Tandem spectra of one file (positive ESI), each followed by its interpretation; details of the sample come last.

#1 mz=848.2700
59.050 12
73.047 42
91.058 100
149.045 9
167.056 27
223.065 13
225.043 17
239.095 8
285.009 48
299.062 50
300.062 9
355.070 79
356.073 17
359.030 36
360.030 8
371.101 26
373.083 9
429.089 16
Reads as siloxane background ion. It comes off at 6.3 min.

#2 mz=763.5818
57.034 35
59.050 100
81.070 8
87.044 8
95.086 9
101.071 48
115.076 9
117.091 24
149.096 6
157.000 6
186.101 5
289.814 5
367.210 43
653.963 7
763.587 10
Low-mass fragments fit 101.071 C4H9N2O+, 95.086 C7H11+, 87.044 C4H7O2+, 81.070 C6H9+, 59.050 C3H7O+, 57.034 C3H5O+. It comes off at 6.5 min.

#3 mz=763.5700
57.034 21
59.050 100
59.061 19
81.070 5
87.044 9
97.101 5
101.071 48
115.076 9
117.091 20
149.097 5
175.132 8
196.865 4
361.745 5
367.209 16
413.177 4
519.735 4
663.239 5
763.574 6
Low-mass fragments fit 101.071 C4H9N2O+, 87.044 C4H7O2+, 59.061 C2H7N2+, 59.050 C3H7O+, 57.034 C3H5O+. It comes off at 6.7 min.

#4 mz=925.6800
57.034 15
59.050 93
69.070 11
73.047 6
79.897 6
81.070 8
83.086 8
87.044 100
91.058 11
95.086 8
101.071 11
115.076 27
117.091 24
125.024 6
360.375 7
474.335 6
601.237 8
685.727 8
Low-mass fragments fit 125.024 C6H5O3+, 101.071 C4H9N2O+, 95.086 C7H11+, 87.044 C4H7O2+, 83.086 C6H11+, 81.070 C6H9+, 69.070 C5H9+, 59.050 C3H7O+, 57.034 C3H5O+. It comes off at 6.7 min.

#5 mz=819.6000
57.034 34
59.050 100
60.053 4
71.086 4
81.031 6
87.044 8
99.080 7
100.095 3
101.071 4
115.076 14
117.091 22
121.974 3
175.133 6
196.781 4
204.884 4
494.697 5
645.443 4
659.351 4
Low-mass fragments fit 87.044 C4H7O2+, 59.050 C3H7O+, 57.034 C3H5O+. It comes off at 6.9 min.

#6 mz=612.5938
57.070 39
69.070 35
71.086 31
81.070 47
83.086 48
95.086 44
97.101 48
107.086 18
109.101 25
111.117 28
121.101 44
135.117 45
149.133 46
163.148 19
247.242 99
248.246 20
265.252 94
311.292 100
Ion C38H78NO4+, likely [M+NH4]+ of C38H74O4; structure open. It comes off at 7.2 min.
Peak formulas, by exact mass: 265.252 C18H33O+ | 247.242 C18H31+ | 163.148 C12H19+ | 149.133 C11H17+ | 135.117 C10H15+ | 121.101 C9H13+ | 111.117 C8H15+ | 109.101 C8H13+ | 107.086 C8H11+ | 97.101 C7H13+ | 95.086 C7H11+ | 83.086 C6H11+ | 81.070 C6H9+ | 71.086 C5H11+ | 69.070 C5H9+ | 57.070 C4H9+

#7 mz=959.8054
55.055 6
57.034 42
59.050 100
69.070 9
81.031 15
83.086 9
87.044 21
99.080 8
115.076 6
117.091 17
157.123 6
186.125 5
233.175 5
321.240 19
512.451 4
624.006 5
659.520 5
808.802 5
Low-mass fragments fit 157.123 C9H17O2+, 115.076 C6H11O2+, 87.044 C4H7O2+, 83.086 C6H11+, 69.070 C5H9+, 59.050 C3H7O+, 57.034 C3H5O+, 55.055 C4H7+. It comes off at 7.3 min.

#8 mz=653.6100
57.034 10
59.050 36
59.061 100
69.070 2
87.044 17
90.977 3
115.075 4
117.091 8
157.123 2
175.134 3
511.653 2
Low-mass fragments fit 87.044 C4H7O2+, 59.061 C2H7N2+, 59.050 C3H7O+, 57.034 C3H5O+. It comes off at 7.3 min.

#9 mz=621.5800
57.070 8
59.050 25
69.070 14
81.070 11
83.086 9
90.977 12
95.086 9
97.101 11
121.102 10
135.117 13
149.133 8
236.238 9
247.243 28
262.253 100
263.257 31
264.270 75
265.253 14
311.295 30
Low-mass fragments fit 149.133 C11H17+, 135.117 C10H15+, 121.102 C9H13+, 97.101 C7H13+, 95.086 C7H11+, 83.086 C6H11+, 81.070 C6H9+, 69.070 C5H9+, 59.050 C3H7O+, 57.070 C4H9+. It comes off at 7.3 min.

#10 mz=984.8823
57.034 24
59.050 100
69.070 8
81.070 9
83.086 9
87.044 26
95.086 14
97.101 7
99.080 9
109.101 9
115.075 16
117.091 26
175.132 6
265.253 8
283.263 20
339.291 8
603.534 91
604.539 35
Low-mass fragments fit 109.101 C8H13+, 97.101 C7H13+, 95.086 C7H11+, 87.044 C4H7O2+, 83.086 C6H11+, 81.070 C6H9+, 69.070 C5H9+, 59.050 C3H7O+, 57.034 C3H5O+. It comes off at 7.5 min.

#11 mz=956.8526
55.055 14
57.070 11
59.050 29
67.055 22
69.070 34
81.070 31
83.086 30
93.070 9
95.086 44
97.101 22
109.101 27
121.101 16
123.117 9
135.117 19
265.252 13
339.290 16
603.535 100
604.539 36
Low-mass fragments fit 135.117 C10H15+, 123.117 C9H15+, 121.101 C9H13+, 109.101 C8H13+, 97.101 C7H13+, 95.086 C7H11+, 93.070 C7H9+, 83.086 C6H11+, 81.070 C6H9+, 69.070 C5H9+, 67.055 C5H7+, 59.050 C3H7O+, 57.070 C4H9+, 55.055 C4H7+. It comes off at 7.5 min.

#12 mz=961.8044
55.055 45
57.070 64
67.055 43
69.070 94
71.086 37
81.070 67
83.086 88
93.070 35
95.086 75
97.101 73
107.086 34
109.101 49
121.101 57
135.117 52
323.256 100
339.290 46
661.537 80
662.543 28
Low-mass fragments fit 135.117 C10H15+, 121.101 C9H13+, 109.101 C8H13+, 107.086 C8H11+, 97.101 C7H13+, 95.086 C7H11+, 93.070 C7H9+, 83.086 C6H11+, 81.070 C6H9+, 71.086 C5H11+, 69.070 C5H9+, 67.055 C5H7+, 57.070 C4H9+, 55.055 C4H7+. It comes off at 7.6 min.

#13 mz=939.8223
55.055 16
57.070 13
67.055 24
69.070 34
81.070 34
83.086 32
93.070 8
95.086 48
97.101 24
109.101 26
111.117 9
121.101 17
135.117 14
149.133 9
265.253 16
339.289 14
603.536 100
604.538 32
Low-mass fragments fit 149.133 C11H17+, 135.117 C10H15+, 121.101 C9H13+, 111.117 C8H15+, 109.101 C8H13+, 97.101 C7H13+, 95.086 C7H11+, 93.070 C7H9+, 83.086 C6H11+, 81.070 C6H9+, 69.070 C5H9+, 67.055 C5H7+, 57.070 C4H9+, 55.055 C4H7+. It comes off at 7.6 min.

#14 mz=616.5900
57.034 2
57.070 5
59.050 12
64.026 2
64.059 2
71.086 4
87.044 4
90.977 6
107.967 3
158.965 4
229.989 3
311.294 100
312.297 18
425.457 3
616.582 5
Low-mass fragments fit 59.050 C3H7O+, 57.070 C4H9+. Ranked ion formulas (unconfirmed): C37H78NO5+ 0.40. It comes off at 7.6 min.

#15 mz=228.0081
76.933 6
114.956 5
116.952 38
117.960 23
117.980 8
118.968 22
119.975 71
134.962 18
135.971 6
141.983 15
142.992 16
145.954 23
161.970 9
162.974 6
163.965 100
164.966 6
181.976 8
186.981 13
Reads as inorganic or metal-containing ion. It comes off at 7.7 min.

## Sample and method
Sample origin: Homo sapiens
Instrument: Q Exactive
This injection: time: day 2; material: feces; method: C18 reverse phase, positive ESI, Q Exactive; extract: ethanol-water (9:1)
Keywords: SEED, untargeted metabolomics, fecal
